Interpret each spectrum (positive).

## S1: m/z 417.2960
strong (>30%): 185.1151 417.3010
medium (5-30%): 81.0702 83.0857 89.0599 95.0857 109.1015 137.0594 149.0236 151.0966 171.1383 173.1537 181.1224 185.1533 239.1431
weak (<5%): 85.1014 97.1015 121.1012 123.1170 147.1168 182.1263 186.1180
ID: By mass alone: 147.1168 C11H15+, 123.1170 C9H15+, 121.1012 C9H13+, 109.1015 C8H13+, 97.1015 C7H13+, 95.0857 C7H11+, 89.0599 C4H9O2+, 85.1014 C6H13+, 83.0857 C6H11+, 81.0702 C6H9+. No formula scored well. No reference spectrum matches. tR 11.3 min.

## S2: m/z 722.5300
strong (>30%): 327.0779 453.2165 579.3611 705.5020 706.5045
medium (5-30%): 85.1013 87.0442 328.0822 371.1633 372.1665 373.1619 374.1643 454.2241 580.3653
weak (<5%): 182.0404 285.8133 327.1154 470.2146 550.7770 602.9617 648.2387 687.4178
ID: By mass alone: 87.0442 C4H7O2+, 85.1013 C6H13+. No formula scored well. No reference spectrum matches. tR 11.4 min.

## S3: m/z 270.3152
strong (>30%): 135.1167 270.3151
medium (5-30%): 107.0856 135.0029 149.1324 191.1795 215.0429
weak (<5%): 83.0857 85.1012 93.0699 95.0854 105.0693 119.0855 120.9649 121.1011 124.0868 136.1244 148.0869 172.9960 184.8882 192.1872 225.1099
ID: No formula scored well. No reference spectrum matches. tR 11.5 min.

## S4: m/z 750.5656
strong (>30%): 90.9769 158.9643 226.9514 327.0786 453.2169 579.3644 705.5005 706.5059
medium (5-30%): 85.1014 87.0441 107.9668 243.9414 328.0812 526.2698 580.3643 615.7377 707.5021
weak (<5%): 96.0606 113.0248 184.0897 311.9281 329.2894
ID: By mass alone: 87.0441 C4H7O2+, 85.1014 C6H13+. No formula scored well. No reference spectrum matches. tR 12.1 min.

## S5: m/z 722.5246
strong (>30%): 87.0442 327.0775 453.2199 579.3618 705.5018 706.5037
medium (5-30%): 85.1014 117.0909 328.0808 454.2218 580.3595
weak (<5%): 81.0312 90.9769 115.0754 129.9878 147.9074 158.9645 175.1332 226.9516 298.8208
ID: By mass alone: 87.0442 C4H7O2+, 85.1014 C6H13+. No formula scored well. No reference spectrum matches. tR 12.2 min.

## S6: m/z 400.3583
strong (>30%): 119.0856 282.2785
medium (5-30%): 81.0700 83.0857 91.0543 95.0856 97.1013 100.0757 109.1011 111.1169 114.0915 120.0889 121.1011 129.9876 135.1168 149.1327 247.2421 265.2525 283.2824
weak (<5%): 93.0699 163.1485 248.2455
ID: By mass alone: 149.1327 C11H17+, 135.1168 C10H15+, 121.1011 C9H13+, 119.0856 C9H11+, 111.1169 C8H15+, 109.1011 C8H13+, 97.1013 C7H13+, 95.0856 C7H11+, 91.0543 C7H7+, 83.0857 C6H11+, 81.0700 C6H9+. No formula scored well. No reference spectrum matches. tR 11.9 min.

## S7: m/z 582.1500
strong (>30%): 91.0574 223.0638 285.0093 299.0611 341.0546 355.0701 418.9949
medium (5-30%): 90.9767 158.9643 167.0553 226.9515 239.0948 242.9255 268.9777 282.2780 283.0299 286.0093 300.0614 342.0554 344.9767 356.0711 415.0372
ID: Reads as siloxane background ion. Confidence 0.95. tR 12.4 min.

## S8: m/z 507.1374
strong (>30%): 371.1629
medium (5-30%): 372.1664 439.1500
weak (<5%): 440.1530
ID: No formula scored well. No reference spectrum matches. tR 11.5 min.

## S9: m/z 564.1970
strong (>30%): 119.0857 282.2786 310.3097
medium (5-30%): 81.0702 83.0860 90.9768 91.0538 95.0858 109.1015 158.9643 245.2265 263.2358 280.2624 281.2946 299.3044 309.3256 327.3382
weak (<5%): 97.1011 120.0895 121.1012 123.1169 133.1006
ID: By mass alone: 119.0857 C9H11+, 109.1015 C8H13+, 95.0858 C7H11+, 91.0538 C7H7+, 83.0860 C6H11+, 81.0702 C6H9+. No formula scored well. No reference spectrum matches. tR 11.9 min.

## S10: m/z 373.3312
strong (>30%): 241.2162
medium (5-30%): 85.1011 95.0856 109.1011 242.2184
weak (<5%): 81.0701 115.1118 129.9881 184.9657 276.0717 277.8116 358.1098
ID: By mass alone: 109.1011 C8H13+, 95.0856 C7H11+, 85.1011 C6H13+. No formula scored well. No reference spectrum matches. tR 12.2 min.

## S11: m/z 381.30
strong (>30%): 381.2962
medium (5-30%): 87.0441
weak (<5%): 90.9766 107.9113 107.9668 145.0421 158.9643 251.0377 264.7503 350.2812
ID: By mass alone: 87.0441 C4H7O2+. No formula scored well. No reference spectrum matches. tR 11.8 min.

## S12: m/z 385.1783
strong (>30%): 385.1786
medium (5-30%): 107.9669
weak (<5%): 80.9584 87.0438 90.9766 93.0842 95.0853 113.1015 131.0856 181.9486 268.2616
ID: By mass alone: 131.0856 C10H11+, 95.0853 C7H11+, 87.0438 C4H7O2+. No formula scored well. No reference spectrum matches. tR 12.1 min.

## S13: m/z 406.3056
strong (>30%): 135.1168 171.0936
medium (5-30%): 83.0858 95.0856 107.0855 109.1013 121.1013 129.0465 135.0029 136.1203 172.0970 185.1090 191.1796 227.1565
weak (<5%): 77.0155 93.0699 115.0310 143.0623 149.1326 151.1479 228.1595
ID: By mass alone: 135.1168 C10H15+, 121.1013 C9H13+, 109.1013 C8H13+, 107.0855 C8H11+, 95.0856 C7H11+, 83.0858 C6H11+. No formula scored well. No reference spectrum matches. tR 11.9 min.

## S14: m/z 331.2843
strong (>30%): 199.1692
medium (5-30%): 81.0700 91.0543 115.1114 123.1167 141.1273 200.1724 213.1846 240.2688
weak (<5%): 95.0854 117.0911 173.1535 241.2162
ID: By mass alone: 123.1167 C9H15+, 91.0543 C7H7+, 81.0700 C6H9+. No formula scored well. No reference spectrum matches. tR 11.5 min.

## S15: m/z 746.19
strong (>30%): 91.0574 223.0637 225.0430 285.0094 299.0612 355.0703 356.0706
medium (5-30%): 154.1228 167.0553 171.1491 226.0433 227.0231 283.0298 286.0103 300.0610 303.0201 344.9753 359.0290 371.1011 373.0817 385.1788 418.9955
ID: Reads as siloxane background ion. Confidence 0.95. tR 12.0 min.

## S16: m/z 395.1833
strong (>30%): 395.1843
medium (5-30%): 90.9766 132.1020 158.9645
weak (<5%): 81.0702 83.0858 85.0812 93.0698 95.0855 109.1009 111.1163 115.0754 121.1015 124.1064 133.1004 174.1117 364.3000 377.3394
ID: By mass alone: 121.1015 C9H13+, 111.1163 C8H15+, 109.1009 C8H13+, 95.0855 C7H11+, 93.0698 C7H9+, 83.0858 C6H11+, 81.0702 C6H9+. No formula scored well. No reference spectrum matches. tR 11.6 min.

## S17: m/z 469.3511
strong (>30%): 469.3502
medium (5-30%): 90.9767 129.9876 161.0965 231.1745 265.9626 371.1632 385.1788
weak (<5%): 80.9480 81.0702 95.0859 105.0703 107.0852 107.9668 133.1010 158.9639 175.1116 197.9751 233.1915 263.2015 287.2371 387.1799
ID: By mass alone: 133.1010 C10H13+, 107.0852 C8H11+, 95.0859 C7H11+, 81.0702 C6H9+. No formula scored well. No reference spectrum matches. tR 11.6 min.

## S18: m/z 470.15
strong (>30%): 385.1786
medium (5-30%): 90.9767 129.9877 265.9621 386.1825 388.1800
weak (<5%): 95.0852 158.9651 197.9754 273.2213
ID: No formula scored well. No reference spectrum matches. tR 11.8 min.

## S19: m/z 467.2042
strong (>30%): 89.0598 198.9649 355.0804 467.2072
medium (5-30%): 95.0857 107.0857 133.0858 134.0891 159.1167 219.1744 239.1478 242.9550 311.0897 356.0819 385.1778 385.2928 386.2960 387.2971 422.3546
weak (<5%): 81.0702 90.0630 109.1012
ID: By mass alone: 159.1167 C12H15+, 109.1012 C8H13+, 107.0857 C8H11+, 95.0857 C7H11+, 89.0598 C4H9O2+, 81.0702 C6H9+. No formula scored well. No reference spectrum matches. tR 11.3 min.

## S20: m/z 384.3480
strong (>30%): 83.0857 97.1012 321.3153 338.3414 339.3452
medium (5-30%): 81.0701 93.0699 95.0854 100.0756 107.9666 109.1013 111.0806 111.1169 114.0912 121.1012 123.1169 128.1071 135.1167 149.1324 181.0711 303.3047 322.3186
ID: By mass alone: 149.1324 C11H17+, 135.1167 C10H15+, 123.1169 C9H15+, 121.1012 C9H13+, 111.1169 C8H15+, 109.1013 C8H13+, 97.1012 C7H13+, 95.0854 C7H11+, 93.0699 C7H9+, 83.0857 C6H11+, 81.0701 C6H9+. No formula scored well. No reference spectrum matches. tR 11.5 min.

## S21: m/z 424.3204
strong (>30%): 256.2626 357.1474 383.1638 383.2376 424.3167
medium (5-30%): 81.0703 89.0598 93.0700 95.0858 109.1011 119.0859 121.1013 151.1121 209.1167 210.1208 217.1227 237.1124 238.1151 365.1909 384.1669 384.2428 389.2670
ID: By mass alone: 121.1013 C9H13+, 119.0859 C9H11+, 109.1011 C8H13+, 95.0858 C7H11+, 93.0700 C7H9+, 89.0598 C4H9O2+, 81.0703 C6H9+. No formula scored well. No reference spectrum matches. tR 11.3 min.

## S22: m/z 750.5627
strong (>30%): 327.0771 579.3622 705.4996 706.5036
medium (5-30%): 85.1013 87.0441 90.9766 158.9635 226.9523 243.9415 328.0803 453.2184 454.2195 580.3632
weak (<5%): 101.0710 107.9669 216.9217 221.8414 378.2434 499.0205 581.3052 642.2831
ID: By mass alone: 87.0441 C4H7O2+, 85.1013 C6H13+. No formula scored well. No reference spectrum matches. tR 11.7 min.

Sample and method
Source given for the study: environmental samples
Acquired on: Q Exactive
Preparation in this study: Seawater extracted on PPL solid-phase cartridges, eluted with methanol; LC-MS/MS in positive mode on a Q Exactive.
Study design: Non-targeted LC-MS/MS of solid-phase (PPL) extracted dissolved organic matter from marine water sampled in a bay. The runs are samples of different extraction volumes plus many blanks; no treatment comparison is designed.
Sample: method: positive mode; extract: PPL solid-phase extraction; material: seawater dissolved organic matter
Dataset: Marine DOM Hawaii K-Bay Survey
Repository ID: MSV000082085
